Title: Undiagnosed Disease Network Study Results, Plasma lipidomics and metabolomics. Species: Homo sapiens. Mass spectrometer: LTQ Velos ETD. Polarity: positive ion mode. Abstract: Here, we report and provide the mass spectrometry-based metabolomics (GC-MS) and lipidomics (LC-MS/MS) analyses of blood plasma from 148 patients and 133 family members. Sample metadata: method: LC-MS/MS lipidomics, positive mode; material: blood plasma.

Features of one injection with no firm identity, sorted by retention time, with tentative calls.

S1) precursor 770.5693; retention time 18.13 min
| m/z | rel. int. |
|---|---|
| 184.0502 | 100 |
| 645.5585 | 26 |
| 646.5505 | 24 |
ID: Best ion formula, uncertain: C43H81NO8P+. Confidence 0.61.

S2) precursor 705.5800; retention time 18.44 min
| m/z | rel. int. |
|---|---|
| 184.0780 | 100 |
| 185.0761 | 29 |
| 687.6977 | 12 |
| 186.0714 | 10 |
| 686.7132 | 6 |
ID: Best ion formula, uncertain: C40H82O7P+. This scan alone may not settle the call. Much of the strong signal is not assigned to this ion.

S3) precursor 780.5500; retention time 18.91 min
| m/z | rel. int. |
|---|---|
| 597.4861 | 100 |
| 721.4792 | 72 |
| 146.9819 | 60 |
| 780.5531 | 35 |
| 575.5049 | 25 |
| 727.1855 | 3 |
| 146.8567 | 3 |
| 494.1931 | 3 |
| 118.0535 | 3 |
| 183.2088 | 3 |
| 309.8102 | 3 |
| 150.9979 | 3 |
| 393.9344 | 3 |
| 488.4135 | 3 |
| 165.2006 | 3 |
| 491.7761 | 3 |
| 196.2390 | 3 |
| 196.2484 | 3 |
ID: Mass differences fit C3H9N to 721.4792. Fragment formulas: 721.4792 C39H71NaO8P+, 575.5049 C37H67O4+, 146.9819 C2H5NaO4P+. C42H80NNaO8P+; most likely C42H80NO8P as [M+Na]+. No structure assigned. Confidence 0.81.

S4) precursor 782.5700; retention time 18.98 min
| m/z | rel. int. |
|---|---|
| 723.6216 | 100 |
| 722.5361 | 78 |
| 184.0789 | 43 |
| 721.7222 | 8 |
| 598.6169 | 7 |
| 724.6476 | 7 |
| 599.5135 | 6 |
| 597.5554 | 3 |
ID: Best ion formula, uncertain: C44H81NO8P+. Much of the strong signal is not assigned to this ion.

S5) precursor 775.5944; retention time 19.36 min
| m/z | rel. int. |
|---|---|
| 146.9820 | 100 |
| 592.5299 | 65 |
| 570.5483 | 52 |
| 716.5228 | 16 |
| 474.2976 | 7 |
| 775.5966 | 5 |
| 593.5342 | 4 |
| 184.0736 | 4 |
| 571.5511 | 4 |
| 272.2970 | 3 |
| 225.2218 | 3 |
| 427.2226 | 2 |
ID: Mass differences fit C3H9N to 716.5228. Best ion formula, uncertain: C42H84N2O8P+. This scan alone may not settle the call. Confidence 0.80.

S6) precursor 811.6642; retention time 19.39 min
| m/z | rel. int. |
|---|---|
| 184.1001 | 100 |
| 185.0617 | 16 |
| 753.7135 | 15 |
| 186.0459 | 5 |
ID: Tentatively the lipid SM 42:3;O2 (C47H91N2O6P, [M+H]+). This scan alone may not settle the call. Confidence 0.67.

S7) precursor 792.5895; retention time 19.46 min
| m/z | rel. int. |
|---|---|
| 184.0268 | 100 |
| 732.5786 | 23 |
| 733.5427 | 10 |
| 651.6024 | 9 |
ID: Best ion formula, uncertain: C46H83NO7P+.

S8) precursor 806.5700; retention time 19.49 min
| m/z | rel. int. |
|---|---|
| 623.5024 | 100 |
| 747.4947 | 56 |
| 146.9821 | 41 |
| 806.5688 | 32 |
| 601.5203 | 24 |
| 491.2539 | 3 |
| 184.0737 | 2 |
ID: Main product ions: 747.4947 C41H73NaO8P+, 601.5203 C39H69O4+, 146.9821 C2H5NaO4P+. Probably PC 36:3, C44H82NO8P, as [M+Na]+. Confidence 0.83.

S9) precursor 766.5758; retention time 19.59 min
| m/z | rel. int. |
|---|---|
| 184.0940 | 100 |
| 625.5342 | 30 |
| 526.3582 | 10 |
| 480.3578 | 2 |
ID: Best ion formula, uncertain: C44H81NO7P+. This scan alone may not settle the call.

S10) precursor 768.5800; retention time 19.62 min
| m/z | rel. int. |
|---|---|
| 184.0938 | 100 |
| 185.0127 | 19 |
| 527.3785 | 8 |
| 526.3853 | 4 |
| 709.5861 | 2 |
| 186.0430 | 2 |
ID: Best ion formula, uncertain: C44H81NO7P+. The selected precursor is its M+2 isotope peak.

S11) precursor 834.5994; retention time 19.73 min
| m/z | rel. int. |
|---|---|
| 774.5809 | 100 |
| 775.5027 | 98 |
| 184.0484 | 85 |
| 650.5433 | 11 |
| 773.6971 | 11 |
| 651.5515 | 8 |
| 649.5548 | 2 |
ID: Mass differences fit C2H4O2 to 774.5809. Best ion formula, uncertain: C48H85NO8P+. This scan alone may not settle the call.

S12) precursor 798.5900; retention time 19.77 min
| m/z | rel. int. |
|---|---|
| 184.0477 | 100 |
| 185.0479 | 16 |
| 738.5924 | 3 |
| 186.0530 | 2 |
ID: Best ion formula, uncertain: C45H83NO8P+. The selected precursor is its M+2 isotope peak.

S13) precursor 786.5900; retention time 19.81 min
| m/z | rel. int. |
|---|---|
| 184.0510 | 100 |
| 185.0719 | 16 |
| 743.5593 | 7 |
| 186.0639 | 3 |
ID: Best ion formula, uncertain: C44H83NO8P+. The selected precursor is its M+2 isotope peak. Confidence 0.52.

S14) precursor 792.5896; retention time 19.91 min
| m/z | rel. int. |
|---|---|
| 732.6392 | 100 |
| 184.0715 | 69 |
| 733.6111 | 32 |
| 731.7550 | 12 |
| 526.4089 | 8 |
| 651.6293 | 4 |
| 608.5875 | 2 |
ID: Best ion formula, uncertain: C46H83NO7P+. Much of the strong signal is not assigned to this ion.

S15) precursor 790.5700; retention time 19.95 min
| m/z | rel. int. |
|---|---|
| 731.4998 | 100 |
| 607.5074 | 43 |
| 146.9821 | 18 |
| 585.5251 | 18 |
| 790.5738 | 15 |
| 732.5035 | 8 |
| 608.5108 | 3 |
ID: Mass differences fit C3H9N to 731.4998. Assigned ions: 731.4998 C41H73NaO7P+, 585.5251 C39H69O3+, 146.9821 C2H5NaO4P+. C44H82NNaO7P+; most likely C44H82NO7P as [M+Na]+. No structure assigned. Confidence 0.74.

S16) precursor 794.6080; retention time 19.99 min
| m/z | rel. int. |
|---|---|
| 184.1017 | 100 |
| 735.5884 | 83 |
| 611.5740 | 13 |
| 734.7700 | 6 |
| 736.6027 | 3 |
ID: Best ion formula, uncertain: C46H85NO7P+. This scan alone may not settle the call. Confidence 0.73.

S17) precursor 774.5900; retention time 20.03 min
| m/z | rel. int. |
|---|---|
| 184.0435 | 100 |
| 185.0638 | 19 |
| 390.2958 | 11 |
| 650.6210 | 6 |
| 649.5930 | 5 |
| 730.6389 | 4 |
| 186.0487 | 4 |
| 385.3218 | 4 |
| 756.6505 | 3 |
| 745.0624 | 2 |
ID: Best ion formula, uncertain: C46H80NO8+. This scan alone may not settle the call.

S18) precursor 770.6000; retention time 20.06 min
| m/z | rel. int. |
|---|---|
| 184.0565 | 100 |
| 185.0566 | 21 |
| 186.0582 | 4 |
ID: Best ion formula, uncertain: C44H83NO7P+. The selected precursor is its M+2 isotope peak.

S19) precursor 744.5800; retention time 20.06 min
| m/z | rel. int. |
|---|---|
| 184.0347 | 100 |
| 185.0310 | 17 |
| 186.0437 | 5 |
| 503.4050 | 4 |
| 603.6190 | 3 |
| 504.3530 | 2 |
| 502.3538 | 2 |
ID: Best ion formula, uncertain: C42H81NO7P+. The selected precursor is its M+2 isotope peak.

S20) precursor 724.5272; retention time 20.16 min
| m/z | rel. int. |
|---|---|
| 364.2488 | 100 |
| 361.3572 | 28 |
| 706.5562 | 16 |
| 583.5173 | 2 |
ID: The ion is C41H75NO7P+. This scan alone may not settle the call. Confidence 0.98.

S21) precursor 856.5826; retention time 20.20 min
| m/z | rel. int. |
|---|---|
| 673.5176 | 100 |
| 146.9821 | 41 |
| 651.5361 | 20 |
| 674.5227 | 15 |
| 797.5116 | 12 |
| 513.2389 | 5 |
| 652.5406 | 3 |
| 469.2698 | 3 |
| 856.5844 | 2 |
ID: Mass differences fit C3H9N to 797.5116. Main product ions: 797.5116 C45H75NaO8P+, 651.5361 C43H71O4+, 146.9821 C2H5NaO4P+. Tentatively the lipid PC 40:6 (C48H84NO8P, [M+Na]+). Confidence 0.61.

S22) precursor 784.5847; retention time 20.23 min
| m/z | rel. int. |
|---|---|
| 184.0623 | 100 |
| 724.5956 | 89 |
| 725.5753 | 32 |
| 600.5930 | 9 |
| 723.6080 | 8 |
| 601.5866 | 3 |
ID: Best ion formula, uncertain: C44H83NO8P+. This scan alone may not settle the call.
